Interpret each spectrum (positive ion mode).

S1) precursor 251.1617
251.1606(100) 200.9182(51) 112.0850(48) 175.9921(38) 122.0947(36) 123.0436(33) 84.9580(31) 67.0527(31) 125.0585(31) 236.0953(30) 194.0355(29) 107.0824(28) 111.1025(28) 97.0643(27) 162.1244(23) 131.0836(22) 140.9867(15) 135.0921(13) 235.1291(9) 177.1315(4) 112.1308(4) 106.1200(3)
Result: Best ion formula, uncertain: C13H24NaO3+. This scan alone may not settle the call. RT 13.4 min.

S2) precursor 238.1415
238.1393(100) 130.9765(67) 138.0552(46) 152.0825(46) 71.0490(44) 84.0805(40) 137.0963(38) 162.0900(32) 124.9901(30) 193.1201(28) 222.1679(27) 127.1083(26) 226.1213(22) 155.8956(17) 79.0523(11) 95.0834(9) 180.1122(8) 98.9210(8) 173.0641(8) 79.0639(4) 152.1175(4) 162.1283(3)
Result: Losses from the precursor: CH3NO to 193.1201. Small ions: 84.0805 C5H10N+. Commonly read as 84.0805 (lysine or pipecolate immonium), though other structures fit. No formula scored well. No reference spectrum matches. RT 13.4 min.

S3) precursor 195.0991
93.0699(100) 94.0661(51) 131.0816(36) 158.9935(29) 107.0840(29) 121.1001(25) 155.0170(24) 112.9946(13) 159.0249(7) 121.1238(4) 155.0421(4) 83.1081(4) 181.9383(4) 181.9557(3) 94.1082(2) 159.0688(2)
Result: [M+Na]+ of C9H16O3, probably FA 9:1+1O, O=CCCCCCCCC(=O)O. RT 13.3 min.

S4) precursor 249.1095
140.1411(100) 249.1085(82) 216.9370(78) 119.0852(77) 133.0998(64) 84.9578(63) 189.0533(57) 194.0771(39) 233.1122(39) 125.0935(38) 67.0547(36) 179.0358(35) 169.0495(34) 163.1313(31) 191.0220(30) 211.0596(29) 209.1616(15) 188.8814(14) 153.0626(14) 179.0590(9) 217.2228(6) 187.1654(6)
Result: Best ion formula, uncertain: C12H18NaO4+. This scan alone may not settle the call. Much of the strong signal is not assigned to this ion. RT 13.4 min.

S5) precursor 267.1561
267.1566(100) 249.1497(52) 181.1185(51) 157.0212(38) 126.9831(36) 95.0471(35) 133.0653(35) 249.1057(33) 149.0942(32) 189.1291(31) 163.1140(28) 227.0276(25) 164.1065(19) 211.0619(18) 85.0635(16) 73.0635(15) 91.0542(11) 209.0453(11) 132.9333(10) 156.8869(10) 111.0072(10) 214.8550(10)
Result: No formula scored well. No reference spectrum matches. RT 13.3 min.

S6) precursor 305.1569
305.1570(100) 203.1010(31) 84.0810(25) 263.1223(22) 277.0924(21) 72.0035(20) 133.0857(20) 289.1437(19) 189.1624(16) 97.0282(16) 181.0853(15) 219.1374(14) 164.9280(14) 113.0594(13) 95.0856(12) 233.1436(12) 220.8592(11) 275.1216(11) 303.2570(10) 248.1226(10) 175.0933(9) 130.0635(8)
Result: Small ions: 95.0856 C7H11+, 84.0810 C5H10N+. Commonly read as 84.0810 (lysine or pipecolate immonium), though other structures fit. No formula scored well. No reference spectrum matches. RT 13.2 min.

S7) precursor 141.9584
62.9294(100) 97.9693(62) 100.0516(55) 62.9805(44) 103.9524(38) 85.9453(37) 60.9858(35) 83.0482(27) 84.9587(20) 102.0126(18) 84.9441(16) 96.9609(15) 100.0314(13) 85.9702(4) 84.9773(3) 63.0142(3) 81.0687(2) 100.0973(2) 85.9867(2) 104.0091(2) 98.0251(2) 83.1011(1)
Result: Likely inorganic or metal-containing ion. (p = 0.65). RT 13.1 min.

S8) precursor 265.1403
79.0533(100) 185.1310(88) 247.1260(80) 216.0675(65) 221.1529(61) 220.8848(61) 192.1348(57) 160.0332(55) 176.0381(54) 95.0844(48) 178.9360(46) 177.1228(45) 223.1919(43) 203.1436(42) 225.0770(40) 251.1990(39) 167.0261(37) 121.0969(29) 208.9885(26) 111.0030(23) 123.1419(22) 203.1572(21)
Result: Small ions: 121.0969 C4H13N2O2+, 95.0844 C7H11+, 79.0533 C6H7+. No formula scored well. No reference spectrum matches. RT 13.5 min.

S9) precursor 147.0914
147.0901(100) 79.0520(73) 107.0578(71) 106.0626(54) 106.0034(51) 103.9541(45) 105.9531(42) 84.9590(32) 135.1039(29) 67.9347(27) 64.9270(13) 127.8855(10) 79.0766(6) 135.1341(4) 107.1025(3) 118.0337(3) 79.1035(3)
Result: Best ion formula, uncertain: C9H11N2+. This scan alone may not settle the call. Much of the strong signal is not assigned to this ion. RT 13.2 min.

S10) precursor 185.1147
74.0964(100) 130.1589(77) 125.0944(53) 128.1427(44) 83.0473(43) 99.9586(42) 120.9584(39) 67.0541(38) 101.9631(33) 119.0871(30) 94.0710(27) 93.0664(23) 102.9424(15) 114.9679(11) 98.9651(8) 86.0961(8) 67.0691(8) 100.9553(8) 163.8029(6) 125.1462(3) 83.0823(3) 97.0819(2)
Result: Losses from the precursor: C2H4O2 to 125.0944. Small ions: 74.0964 C4H12N+. No formula scored well. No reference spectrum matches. RT 13.3 min.

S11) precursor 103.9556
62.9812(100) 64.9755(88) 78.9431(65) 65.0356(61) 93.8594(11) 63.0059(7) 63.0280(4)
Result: Likely inorganic or metal-containing ion. (p = 0.65). RT 13.5 min.

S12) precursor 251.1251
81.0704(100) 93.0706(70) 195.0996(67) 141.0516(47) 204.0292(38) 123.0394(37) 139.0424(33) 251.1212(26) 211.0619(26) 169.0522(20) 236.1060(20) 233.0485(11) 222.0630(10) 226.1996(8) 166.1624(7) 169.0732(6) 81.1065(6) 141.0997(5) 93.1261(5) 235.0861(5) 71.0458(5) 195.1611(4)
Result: Best ion formula, uncertain: C12H20NaO4+. (p = 0.73). RT 13.3 min.
Peaks: 195.0996 = C9H16NaO3+ (C3H4O lost); 141.0516 = C5H10NaO3+; 93.0706 = C7H9+; 81.0704 = C6H9+

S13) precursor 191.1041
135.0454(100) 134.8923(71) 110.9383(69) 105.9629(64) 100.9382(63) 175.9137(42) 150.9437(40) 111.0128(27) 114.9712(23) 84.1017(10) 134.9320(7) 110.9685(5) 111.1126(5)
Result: Best ion formula, uncertain: C10H16NaO2+. This scan alone may not settle the call. Much of the strong signal is not assigned to this ion. RT 13.1 min.

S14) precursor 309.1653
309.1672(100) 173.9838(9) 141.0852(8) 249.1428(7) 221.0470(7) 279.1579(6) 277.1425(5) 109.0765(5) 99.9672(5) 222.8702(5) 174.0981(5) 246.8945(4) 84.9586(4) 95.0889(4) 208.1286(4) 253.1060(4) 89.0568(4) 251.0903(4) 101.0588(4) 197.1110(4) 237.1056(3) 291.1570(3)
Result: Losses from the precursor: C2H4O2 to 249.1428. Small ions: 109.0765 C6H9N2+. No formula scored well. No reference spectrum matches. RT 13.4 min.

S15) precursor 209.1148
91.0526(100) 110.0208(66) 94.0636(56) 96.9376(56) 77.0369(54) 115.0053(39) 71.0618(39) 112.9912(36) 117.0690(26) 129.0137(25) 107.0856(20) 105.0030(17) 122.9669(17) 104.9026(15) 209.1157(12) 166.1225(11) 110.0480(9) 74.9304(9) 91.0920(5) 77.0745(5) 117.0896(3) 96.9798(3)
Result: Best ion formula, uncertain: C10H18NaO3+. This scan alone may not settle the call. Much of the strong signal is not assigned to this ion. RT 13.4 min.

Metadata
Species: Homo sapiens
Mass spectrometer: 6540 Q-TOF LC/MS
Run details: time: 16 h; material: MAIT cells (CD161+ TCR Va7.2+), intracellular extract; treatment: unstimulated control
Dataset: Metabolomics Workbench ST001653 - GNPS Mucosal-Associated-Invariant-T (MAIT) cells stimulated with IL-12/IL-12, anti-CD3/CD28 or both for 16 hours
